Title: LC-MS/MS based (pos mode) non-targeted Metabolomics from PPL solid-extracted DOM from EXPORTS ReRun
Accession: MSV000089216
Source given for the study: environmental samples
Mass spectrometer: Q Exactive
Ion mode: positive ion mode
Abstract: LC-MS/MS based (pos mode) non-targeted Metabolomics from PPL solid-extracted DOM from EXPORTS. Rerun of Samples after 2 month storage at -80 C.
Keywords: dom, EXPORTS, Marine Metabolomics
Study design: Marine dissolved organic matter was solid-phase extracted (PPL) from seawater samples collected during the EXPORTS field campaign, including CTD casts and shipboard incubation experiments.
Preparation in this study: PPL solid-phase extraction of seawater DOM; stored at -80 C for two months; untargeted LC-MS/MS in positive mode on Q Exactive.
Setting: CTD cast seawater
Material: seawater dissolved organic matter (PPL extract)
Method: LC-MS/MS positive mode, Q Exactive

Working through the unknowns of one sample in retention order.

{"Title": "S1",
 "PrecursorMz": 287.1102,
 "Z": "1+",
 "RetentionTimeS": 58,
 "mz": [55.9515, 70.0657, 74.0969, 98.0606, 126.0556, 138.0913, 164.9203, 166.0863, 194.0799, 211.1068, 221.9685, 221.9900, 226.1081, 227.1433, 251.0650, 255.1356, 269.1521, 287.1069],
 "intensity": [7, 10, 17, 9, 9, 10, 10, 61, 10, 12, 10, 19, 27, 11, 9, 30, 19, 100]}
By mass alone: 138.0913 C8H12NO+, 126.0556 C6H8NO2+, 98.0606 C5H8NO+, 74.0969 C4H12N+, 70.0657 C4H8N+. Commonly read as 70.0657 (proline immonium), though other structures fit.

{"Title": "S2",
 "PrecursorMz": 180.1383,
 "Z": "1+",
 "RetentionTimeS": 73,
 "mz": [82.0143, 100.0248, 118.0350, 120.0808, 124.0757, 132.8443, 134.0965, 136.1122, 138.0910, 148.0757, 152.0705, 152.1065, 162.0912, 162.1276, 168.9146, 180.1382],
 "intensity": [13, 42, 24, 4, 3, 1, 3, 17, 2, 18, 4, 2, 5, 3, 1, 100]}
Best ion formula, uncertain: C11H18NO+.

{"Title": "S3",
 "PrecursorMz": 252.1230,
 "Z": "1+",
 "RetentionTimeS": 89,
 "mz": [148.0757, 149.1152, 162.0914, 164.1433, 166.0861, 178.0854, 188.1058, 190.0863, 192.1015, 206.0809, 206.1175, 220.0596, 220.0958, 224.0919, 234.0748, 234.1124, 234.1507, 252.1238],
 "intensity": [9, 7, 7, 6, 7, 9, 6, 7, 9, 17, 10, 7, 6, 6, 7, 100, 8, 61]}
Likely formula C13H17NO4 ([M+H]+, ion C13H18NO4+).
Annotated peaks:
m/z 148.0757 C9H10NO+
m/z 162.0914 C10H12NO+
m/z 164.1433 C11H18N+
m/z 166.0861 C9H12NO2+
m/z 190.0863 C11H12NO2+
m/z 192.1015 C11H14NO2+
m/z 206.0809 C11H12NO3+
m/z 206.1175 C12H16NO2+
m/z 224.0919 C11H14NO4+
m/z 234.1124 C13H16NO3+
m/z 252.1238 C13H18NO4+ precursor

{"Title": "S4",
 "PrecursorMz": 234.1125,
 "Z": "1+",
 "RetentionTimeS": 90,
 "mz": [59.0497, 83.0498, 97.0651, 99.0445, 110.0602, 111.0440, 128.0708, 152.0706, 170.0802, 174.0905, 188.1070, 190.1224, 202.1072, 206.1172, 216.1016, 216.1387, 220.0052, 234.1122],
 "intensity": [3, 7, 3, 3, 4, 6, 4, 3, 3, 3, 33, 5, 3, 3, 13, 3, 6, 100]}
The ion is C13H16NO3+. This scan alone may not settle the call.
Annotated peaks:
m/z 59.0497 C3H7O+
m/z 83.0498 C5H7O+
m/z 97.0651 C6H9O+
m/z 99.0445 C5H7O2+
m/z 110.0602 C6H8NO+
m/z 111.0440 C6H7O2+
m/z 128.0708 C6H10NO2+
m/z 152.0706 C8H10NO2+
m/z 188.1070 C12H14NO+
m/z 190.1224 C12H16NO+
m/z 206.1172 C12H16NO2+
m/z 216.1016 C13H14NO2+
m/z 234.1122 C13H16NO3+ precursor

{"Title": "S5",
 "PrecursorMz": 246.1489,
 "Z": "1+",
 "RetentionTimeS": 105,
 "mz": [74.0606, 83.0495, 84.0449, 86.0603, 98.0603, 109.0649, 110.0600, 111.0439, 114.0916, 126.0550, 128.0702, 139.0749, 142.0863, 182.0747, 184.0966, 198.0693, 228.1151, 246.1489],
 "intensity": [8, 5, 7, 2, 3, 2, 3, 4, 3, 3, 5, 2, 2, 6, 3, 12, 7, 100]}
Best ion formula, uncertain: C15H20NO2+.
Annotated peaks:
m/z 74.0606 C3H8NO+
m/z 83.0495 C5H7O+
m/z 84.0449 C4H6NO+
m/z 86.0603 C4H8NO+
m/z 98.0603 C5H8NO+
m/z 109.0649 C7H9O+
m/z 110.0600 C6H8NO+
m/z 111.0439 C6H7O2+
m/z 114.0916 C6H12NO+
m/z 126.0550 C6H8NO2+
m/z 128.0702 C6H10NO2+
m/z 139.0749 C8H11O2+
m/z 142.0863 C7H12NO2+
m/z 228.1151 C15H16O2+•
m/z 246.1489 C15H20NO2+ precursor

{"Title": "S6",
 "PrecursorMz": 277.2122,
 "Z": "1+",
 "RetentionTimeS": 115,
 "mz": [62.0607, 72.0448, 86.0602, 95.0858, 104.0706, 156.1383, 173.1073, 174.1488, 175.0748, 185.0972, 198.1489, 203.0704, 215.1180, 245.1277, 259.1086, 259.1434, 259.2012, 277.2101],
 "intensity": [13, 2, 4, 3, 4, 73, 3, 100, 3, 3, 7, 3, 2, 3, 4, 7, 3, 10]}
Best ion formula, uncertain: C13H29N2O4+.
Annotated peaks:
m/z 62.0607 C2H8NO+
m/z 156.1383 C9H18NO+
m/z 174.1488 C9H20NO2+
m/z 198.1489 C11H20NO2+
m/z 277.2101 C13H29N2O4+ precursor

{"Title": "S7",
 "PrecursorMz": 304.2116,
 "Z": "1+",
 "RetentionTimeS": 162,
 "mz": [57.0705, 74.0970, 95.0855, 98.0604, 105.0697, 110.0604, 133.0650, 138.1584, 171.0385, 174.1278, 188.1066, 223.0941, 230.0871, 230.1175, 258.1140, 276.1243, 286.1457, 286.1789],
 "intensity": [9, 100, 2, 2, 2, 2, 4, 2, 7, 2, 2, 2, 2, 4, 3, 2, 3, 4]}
Best ion formula, uncertain: C15H30NO5+. The call may need more than this one scan.
Annotated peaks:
m/z 57.0705 C4H9+
m/z 133.0650 C9H9O+

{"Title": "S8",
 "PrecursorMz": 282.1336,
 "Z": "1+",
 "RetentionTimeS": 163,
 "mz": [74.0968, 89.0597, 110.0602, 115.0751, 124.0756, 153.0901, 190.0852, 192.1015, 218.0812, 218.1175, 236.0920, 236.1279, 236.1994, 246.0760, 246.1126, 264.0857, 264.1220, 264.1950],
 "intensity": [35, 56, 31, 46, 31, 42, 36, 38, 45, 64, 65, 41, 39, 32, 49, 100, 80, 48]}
Best ion formula, uncertain: C14H20NO5+.
Annotated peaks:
m/z 74.0968 C4H12N+
m/z 89.0597 C4H9O2+
m/z 110.0602 C6H8NO+
m/z 115.0751 C6H11O2+
m/z 124.0756 C7H10NO+
m/z 192.1015 C11H14NO2+
m/z 218.0812 C12H12NO3+
m/z 218.1175 C13H16NO2+
m/z 236.0920 C12H14NO4+
m/z 236.1279 C13H18NO3+
m/z 246.1126 C14H16NO3+

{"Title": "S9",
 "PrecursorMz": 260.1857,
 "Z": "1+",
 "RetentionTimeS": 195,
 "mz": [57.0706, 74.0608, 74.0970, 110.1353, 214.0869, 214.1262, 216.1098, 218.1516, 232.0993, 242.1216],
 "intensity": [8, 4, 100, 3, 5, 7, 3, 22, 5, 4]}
Best ion formula, uncertain: C13H26NO4+.
Annotated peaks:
m/z 57.0706 C4H9+
m/z 74.0608 C3H8NO+
m/z 74.0970 C4H12N+

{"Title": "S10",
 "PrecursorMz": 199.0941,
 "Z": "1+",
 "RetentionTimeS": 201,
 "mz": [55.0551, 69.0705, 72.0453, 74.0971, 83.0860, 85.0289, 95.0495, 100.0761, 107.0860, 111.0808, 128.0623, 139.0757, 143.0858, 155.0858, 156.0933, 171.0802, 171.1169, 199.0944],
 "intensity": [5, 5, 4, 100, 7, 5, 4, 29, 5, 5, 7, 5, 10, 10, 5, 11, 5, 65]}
By mass alone: 83.0860 C6H11+, 69.0705 C5H9+.

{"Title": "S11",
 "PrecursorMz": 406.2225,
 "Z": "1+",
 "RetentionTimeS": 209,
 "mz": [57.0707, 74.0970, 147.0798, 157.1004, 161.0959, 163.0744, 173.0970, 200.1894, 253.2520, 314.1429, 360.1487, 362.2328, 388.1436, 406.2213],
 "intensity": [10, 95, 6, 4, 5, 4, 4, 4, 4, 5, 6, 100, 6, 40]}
Neutral losses: CO2 to 362.2328. By mass alone: 74.0970 C4H12N+.

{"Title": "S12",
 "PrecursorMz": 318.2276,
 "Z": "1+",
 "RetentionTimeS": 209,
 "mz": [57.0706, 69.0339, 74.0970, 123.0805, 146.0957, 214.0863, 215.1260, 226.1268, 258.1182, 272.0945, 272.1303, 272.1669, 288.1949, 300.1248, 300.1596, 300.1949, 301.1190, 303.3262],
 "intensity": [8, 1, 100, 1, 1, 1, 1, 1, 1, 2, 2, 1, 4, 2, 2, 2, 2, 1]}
Best ion formula, uncertain: C16H32NO5+.
Annotated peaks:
m/z 57.0706 C4H9+
m/z 74.0970 C4H12N+

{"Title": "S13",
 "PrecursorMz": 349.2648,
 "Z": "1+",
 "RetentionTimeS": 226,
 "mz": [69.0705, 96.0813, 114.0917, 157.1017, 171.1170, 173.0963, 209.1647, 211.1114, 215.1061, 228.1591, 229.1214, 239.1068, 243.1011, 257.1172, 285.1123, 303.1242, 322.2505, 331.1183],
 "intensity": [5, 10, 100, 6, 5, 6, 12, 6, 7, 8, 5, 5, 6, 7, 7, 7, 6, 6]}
By mass alone: 171.1170 C13H15+, 157.1017 C12H13+, 114.0917 C6H12NO+, 96.0813 C6H10N+, 69.0705 C5H9+.

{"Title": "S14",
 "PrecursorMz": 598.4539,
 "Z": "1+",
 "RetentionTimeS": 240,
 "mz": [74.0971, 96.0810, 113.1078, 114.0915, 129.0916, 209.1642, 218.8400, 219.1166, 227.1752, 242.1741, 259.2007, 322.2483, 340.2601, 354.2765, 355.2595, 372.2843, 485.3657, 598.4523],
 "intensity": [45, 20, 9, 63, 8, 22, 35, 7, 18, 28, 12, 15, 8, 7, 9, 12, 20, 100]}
Likely formula C31H59N5O6 ([M+H]+, ion C31H60N5O6+). This scan alone may not settle the call.
Structure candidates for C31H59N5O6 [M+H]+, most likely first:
COC(=O)CCCCCNC(=O)CCCCCNC(=O)CCCCCNC(=O)CCCCCNC(=O)CCCCCN (in silico) 16%
not listed 84%
Annotated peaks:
m/z 74.0971 C4H12N+
m/z 96.0810 C6H10N+
m/z 113.1078 C6H13N2+
m/z 114.0915 C6H12NO+
m/z 129.0916 C7H13O2+
m/z 209.1642 C10H19N5+•
m/z 219.1166 C17H15+
m/z 227.1752 C12H23N2O2+
m/z 340.2601 C18H34N3O3+
m/z 354.2765 C19H36N3O3+
m/z 355.2595 C19H35N2O4+
m/z 598.4523 C31H60N5O6+ precursor

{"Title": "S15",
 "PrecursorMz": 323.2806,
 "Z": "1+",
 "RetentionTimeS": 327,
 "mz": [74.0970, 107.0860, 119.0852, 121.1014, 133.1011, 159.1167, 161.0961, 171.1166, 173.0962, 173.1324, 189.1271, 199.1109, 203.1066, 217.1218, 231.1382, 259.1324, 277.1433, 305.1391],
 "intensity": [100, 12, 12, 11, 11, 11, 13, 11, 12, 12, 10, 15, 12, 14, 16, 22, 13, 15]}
Ranked ion formulas (unconfirmed): C18H35N4O+ (score 0.09, explains 39%). By mass alone: 121.1014 C9H13+, 107.0860 C8H11+, 74.0970 C4H12N+.

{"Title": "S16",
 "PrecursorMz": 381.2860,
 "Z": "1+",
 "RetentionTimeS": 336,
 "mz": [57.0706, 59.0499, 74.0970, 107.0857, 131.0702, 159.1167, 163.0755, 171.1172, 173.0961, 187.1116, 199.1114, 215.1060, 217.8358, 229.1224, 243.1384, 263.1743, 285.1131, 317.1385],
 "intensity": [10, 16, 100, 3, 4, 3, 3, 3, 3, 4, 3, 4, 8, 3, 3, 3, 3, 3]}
Ranked ion formulas (unconfirmed): C20H37N4O3+ (score 0.15, explains 50%). By mass alone: 74.0970 C4H12N+.

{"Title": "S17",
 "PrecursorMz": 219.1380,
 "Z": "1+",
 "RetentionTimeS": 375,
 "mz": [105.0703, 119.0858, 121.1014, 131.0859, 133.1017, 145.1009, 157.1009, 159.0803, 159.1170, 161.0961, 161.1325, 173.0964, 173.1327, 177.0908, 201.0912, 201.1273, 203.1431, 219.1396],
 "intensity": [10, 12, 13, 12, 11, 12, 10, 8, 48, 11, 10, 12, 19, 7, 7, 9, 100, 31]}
The ion is C14H19O2+.
Annotated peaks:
m/z 105.0703 C8H9+
m/z 119.0858 C9H11+
m/z 121.1014 C9H13+
m/z 131.0859 C10H11+
m/z 133.1017 C10H13+
m/z 145.1009 C11H13+
m/z 157.1009 C12H13+
m/z 159.0803 C11H11O+
m/z 159.1170 C12H15+
m/z 161.0961 C11H13O+
m/z 161.1325 C12H17+
m/z 173.0964 C12H13O+
m/z 173.1327 C13H17+
m/z 177.0908 C11H13O2+
m/z 201.1273 C14H17O+
m/z 219.1396 C14H19O2+ precursor

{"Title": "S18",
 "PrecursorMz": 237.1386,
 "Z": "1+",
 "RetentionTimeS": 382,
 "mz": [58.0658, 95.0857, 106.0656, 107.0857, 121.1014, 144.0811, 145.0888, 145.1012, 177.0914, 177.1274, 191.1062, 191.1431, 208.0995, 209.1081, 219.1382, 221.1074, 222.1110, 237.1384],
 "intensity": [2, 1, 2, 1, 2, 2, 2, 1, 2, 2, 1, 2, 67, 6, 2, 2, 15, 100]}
Likely formula C16H16N2 ([M+H]+, ion C16H17N2+).
Annotated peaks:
m/z 208.0995 C14H12N2+•
m/z 209.1081 C14H13N2+
m/z 237.1384 C16H17N2+ precursor

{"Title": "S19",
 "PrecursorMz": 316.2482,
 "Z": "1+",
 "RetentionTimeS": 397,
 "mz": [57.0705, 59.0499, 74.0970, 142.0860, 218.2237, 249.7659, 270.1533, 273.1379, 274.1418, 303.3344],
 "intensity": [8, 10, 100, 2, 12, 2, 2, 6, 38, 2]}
Best ion formula, uncertain: C17H34NO4+.
Annotated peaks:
m/z 57.0705 C4H9+
m/z 59.0499 C3H7O+
m/z 74.0970 C4H12N+

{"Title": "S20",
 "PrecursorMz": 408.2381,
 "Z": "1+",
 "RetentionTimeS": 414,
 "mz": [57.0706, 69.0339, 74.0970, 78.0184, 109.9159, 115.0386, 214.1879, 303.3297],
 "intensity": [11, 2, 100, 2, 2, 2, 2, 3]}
Best ion formula, uncertain: C22H34NO6+.
Annotated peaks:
m/z 57.0706 C4H9+
m/z 74.0970 C4H12N+

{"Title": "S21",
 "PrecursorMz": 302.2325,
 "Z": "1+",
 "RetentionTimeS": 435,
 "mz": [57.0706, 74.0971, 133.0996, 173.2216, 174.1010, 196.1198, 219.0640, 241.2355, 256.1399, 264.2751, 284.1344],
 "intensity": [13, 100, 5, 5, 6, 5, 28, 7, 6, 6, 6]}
Ranked ion formulas (unconfirmed): C16H32NO4+ (score 0.19, explains 27%). By mass alone: 74.0971 C4H12N+.

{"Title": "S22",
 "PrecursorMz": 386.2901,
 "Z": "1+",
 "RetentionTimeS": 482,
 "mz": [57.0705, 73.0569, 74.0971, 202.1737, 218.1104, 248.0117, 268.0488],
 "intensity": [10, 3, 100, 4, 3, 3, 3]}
Best ion formula, uncertain: C21H40NO5+.
Annotated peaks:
m/z 57.0705 C4H9+
m/z 74.0971 C4H12N+

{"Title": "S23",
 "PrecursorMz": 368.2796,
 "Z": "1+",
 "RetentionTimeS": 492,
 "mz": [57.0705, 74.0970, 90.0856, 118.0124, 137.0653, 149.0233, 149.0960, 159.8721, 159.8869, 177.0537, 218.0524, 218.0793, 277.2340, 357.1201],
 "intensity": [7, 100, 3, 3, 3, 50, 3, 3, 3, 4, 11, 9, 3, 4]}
Best ion formula, uncertain: C21H38NO4+.
Annotated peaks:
m/z 57.0705 C4H9+
m/z 74.0970 C4H12N+
m/z 149.0233 C8H5O3+

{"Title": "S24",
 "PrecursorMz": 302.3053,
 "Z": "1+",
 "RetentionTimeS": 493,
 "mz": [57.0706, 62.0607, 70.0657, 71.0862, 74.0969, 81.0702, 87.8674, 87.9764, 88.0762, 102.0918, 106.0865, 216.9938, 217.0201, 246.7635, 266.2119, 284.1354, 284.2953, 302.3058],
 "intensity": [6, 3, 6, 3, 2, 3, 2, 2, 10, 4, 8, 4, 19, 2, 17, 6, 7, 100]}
The ion is C18H40NO2+.
Structure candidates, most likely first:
stearic acid, CCCCCCCCCCCCCCCCCC(=O)O as [M+NH4]+ 30%
2,2'-(Tetradecylimino)diethanol, CCCCCCCCCCCCCCN(CCO)CCO as [M+H]+ 16%
not listed 54%
Annotated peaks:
m/z 57.0706 C4H9+
m/z 62.0607 C2H8NO+
m/z 70.0657 C4H8N+
m/z 71.0862 C5H11+
m/z 74.0969 C4H12N+
m/z 81.0702 C6H9+
m/z 88.0762 C4H10NO+
m/z 102.0918 C5H12NO+
m/z 106.0865 C4H12NO2+
m/z 284.2953 C18H38NO+
m/z 302.3058 C18H40NO2+ precursor

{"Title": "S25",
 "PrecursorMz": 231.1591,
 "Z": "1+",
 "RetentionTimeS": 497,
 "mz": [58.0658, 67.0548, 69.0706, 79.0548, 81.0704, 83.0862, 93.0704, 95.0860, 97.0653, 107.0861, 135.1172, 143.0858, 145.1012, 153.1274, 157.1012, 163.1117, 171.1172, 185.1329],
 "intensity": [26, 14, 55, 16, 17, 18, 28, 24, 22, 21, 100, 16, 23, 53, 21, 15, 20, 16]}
Tentatively 11-methoxy-11-oxoundecanoic acid, COC(=O)CCCCCCCCCC(=O)O or a related isomer (C12H22O4, [M+H]+).
Structure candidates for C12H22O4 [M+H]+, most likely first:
11-methoxy-11-oxoundecanoic acid, COC(=O)CCCCCCCCCC(=O)O 21%
Dodecanedioic acid, O=C(O)CCCCCCCCCCC(=O)O 13%
not listed 66%
Annotated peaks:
m/z 67.0548 C5H7+
m/z 69.0706 C5H9+
m/z 79.0548 C6H7+
m/z 81.0704 C6H9+
m/z 83.0862 C6H11+
m/z 93.0704 C7H9+
m/z 95.0860 C7H11+
m/z 97.0653 C6H9O+
m/z 107.0861 C8H11+
m/z 135.1172 C10H15+
m/z 143.0858 C11H11+
m/z 145.1012 C11H13+
m/z 153.1274 C10H17O+
m/z 163.1117 C11H15O+
